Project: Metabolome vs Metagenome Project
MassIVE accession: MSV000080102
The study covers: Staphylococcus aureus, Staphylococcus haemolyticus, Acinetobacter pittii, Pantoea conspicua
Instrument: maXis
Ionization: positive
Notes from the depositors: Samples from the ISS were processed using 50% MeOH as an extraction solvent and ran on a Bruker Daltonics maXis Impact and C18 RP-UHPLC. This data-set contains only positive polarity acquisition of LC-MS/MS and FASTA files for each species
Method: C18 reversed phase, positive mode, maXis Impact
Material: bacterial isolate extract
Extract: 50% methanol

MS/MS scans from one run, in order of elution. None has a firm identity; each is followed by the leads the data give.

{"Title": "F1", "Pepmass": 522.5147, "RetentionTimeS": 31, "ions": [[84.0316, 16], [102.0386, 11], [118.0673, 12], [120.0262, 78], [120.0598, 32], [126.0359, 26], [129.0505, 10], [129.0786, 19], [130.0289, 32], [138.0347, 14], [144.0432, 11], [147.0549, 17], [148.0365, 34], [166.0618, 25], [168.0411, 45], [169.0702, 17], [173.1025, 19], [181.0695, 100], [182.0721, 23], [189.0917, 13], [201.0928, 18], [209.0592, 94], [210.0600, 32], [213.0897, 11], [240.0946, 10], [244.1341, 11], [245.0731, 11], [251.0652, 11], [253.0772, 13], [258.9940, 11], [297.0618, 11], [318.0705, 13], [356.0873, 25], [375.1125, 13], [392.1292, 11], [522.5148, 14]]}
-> Low-mass fragments fit 173.1025 C6H13N4O2+. Formula: undetermined. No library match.

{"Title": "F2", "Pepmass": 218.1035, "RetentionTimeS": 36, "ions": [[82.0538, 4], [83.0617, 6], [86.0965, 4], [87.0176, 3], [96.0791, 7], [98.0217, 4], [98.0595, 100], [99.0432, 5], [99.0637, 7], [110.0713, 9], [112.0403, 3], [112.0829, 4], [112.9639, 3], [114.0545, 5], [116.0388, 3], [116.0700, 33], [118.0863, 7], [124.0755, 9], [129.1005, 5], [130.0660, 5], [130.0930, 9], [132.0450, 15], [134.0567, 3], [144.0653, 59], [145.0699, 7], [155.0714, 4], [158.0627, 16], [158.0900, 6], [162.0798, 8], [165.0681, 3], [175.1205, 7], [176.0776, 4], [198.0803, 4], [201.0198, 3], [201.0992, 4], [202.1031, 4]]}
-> Ion formula probably C9H16NO5+. (p = 0.61).
Chance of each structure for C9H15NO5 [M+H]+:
  2-(propanoylamino)hexanedioic acid, CCC(=O)NC(CCCC(=O)O)C(=O)O (in silico) (11%)
  none of these (89%)
Fragment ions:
  m/z 98.0595 C5H8NO+
  m/z 99.0432 C5H7O2+
  m/z 114.0545 C5H8NO2+
  m/z 116.0700 C5H10NO2+
  m/z 118.0863 C5H12NO2+
  m/z 124.0755 C7H10NO+ loss of C2H6O4
  m/z 132.0450 C8H6NO+ loss of CH10O4
  m/z 144.0653 C6H10NO3+ loss of C3H6O2

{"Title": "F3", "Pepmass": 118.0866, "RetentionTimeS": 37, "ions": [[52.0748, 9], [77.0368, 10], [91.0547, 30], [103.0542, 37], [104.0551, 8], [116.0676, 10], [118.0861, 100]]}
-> Ion formula C5H12NO2+; adduct and structure open.

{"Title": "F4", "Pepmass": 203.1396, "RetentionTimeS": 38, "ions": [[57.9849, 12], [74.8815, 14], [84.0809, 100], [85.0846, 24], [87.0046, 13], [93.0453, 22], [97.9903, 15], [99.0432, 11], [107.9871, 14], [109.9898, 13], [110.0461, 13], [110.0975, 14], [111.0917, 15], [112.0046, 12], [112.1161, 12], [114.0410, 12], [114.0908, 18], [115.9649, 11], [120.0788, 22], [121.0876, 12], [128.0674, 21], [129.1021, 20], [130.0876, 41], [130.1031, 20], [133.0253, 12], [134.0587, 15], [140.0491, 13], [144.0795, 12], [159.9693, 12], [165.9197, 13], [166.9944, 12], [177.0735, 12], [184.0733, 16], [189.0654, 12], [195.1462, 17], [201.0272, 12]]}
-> Ion formula probably C9H19N2O3+. Much of the strong signal is not assigned to this ion.

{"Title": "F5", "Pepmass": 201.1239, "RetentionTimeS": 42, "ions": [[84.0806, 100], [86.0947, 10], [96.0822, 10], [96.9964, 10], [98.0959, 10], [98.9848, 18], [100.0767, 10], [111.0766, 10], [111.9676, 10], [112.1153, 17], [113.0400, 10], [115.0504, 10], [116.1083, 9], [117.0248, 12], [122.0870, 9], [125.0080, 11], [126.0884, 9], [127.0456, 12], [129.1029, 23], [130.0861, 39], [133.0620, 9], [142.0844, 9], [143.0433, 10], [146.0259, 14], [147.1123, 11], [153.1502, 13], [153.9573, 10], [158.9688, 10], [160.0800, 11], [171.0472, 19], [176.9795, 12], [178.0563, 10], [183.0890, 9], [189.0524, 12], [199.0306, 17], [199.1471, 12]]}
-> C9H17N2O3+; most likely C9H16N2O3 as [M+H]+. No structure assigned. Much of the strong signal is not assigned to this ion.

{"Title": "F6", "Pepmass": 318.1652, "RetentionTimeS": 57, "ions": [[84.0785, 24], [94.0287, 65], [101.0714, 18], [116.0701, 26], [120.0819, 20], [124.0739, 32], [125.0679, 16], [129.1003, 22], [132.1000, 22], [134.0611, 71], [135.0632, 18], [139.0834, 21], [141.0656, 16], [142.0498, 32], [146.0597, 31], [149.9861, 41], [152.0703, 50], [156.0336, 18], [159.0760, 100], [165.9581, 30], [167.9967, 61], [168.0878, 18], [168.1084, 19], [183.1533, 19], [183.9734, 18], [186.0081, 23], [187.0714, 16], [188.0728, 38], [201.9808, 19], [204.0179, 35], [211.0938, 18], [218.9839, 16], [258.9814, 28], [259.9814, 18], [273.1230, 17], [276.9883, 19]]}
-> Ion formula probably C13H24N3O6+. A better scan would help confirm this.

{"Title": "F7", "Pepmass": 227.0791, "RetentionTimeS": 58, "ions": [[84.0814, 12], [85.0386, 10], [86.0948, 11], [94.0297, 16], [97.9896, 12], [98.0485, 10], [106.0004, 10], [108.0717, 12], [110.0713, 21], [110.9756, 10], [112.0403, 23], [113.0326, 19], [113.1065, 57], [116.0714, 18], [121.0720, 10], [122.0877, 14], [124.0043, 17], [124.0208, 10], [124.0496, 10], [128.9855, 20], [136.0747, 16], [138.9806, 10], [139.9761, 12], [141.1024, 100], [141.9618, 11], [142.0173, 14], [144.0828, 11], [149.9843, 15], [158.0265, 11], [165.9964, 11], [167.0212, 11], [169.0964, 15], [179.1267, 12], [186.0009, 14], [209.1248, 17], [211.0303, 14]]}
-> Low-mass fragments fit 116.0714 C5H10NO2+, 113.1065 C6H13N2+, 85.0386 C3H5N2O+, 84.0814 C5H10N+. Formula: undetermined. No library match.

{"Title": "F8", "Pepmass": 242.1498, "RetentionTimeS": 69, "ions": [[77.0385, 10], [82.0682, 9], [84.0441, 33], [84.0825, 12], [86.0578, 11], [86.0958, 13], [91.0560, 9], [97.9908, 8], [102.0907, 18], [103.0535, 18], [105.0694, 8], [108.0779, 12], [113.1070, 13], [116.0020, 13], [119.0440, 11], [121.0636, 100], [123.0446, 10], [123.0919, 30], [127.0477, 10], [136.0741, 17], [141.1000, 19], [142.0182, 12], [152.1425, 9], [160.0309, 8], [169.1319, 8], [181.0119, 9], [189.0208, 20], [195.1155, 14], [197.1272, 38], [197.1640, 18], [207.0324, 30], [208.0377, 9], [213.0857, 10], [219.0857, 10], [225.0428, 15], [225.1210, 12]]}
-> Ion formula probably C11H20N3O3+. (p = 0.61).
Fragment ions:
  m/z 77.0385 C6H5+
  m/z 84.0441 C4H6NO+
  m/z 86.0958 C5H12N+
  m/z 102.0907 C5H12NO+
  m/z 103.0535 C8H7+
  m/z 105.0694 C8H9+
  m/z 113.1070 C6H13N2+
  m/z 119.0440 C3H7N2O3+
  m/z 121.0636 C6H7N3+•
  m/z 123.0446 C7H7O2+
  m/z 123.0919 C7H11N2+
  m/z 152.1425 C10H18N+ loss of CH2N2O3
  m/z 197.1272 C10H17N2O2+ loss of CH3NO
